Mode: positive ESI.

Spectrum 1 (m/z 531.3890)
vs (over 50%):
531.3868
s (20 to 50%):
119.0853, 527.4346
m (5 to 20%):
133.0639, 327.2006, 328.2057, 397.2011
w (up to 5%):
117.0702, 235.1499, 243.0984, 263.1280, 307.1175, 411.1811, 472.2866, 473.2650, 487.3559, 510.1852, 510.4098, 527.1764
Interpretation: Best ion formula, uncertain: C27H56NaO8+. This ion alone may not settle the call. RT = 2.1 min.
Peaks:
- 531.3868: C27H56NaO8+ precursor
- 327.2006: C14H31O8+
- 133.0639: C9H9O+
- 119.0853: C9H11+

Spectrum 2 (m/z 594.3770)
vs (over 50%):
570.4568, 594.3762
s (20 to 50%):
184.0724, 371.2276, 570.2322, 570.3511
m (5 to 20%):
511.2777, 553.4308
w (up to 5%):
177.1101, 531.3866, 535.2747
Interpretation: Best ion formula, uncertain: C29H57NO9P+. Much of the strong signal is not assigned to this ion. RT = 2.1 min

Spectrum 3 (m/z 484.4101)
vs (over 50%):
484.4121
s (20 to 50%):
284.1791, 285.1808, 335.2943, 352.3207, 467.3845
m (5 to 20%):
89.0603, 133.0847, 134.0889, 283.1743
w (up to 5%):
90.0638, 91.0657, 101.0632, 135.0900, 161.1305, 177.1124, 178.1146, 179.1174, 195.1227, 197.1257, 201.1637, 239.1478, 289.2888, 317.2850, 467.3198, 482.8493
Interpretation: Neutral losses: NH3 to 467.3845. Low-mass fragments fit 89.0603 C4H9O2+. Commonly read as 89.0603 (polyethylene glycol unit), though other structures fit. Formula: undetermined. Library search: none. RT = 2.1 min

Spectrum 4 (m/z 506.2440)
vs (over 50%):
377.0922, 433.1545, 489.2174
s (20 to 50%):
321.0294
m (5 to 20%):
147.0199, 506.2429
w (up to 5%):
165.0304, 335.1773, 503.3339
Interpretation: Ion C23H42NO7P2+, likely [M+NH4]+ of C23H38O7P2; structure open. RT = 2.1 min.
Peaks:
- 506.2429: C23H42NO7P2+ precursor
- 489.2174: C23H39O7P2+
- 433.1545: C19H31O7P2+
- 377.0922: C15H23O7P2+
- 321.0294: C11H15O7P2+
- 147.0199: C5H8O3P+
Structure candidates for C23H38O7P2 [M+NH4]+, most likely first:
- CC(C)(C)c1cc(C(C)(C)C)c(OP2OCC3(CO2)COP(=O)(O)OC3)c(C(C)(C)C)c1 (in silico) 0.18
- none of these 0.82

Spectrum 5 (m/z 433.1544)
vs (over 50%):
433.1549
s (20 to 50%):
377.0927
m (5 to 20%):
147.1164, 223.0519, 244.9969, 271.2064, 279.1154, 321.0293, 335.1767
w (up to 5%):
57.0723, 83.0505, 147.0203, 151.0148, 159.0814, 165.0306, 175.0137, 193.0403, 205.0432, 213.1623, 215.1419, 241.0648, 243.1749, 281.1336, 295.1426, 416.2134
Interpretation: Neutral losses: C4H8 to 377.0927, H3PO4 to 335.1767. Low-mass fragments fit 147.1164 C11H15+. Formula candidates: C24H27NaO4P+ 0.10. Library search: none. RT = 2.1 min

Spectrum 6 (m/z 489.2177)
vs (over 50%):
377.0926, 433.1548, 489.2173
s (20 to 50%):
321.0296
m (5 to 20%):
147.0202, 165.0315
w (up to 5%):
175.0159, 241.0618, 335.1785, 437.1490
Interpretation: Best ion formula, uncertain: C23H39O7P2+. This ion alone may not settle the call. RT = 2.2 min.
Peaks:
- 489.2173: C23H39O7P2+ precursor
- 433.1548: C19H31O7P2+
- 377.0926: C15H23O7P2+
- 321.0296: C11H15O7P2+
- 165.0315: C5H10O4P+
- 147.0202: C5H8O3P+

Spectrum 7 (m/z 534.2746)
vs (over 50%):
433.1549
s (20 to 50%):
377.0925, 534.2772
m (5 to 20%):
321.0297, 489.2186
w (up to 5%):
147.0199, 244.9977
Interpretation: Neutral losses: C2H7N to 489.2186. Formula candidates: C25H46NO7P2+ 0.19. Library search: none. RT = 2.2 min

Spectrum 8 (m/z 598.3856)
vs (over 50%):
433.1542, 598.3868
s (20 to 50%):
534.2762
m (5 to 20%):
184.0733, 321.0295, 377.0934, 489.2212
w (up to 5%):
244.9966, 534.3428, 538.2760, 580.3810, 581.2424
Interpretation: Best ion formula, uncertain: C32H57NO7P+. Much of the strong signal is not assigned to this ion. RT = 2.2 min

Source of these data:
Organism: Mus musculus
Study design: Mouse dams were fed control, Mediterranean or Western high-fat diets, with or without bisphenol A, before and during pregnancy and lactation. Offspring were weaned onto control diet and their plasma was profiled by untargeted LC-MS at 10 months. The study asks whether prenatal diet affects metabolic programming.
Treatment: maternal Western diet plus BPA
Time: 10 months
Material: plasma
Project: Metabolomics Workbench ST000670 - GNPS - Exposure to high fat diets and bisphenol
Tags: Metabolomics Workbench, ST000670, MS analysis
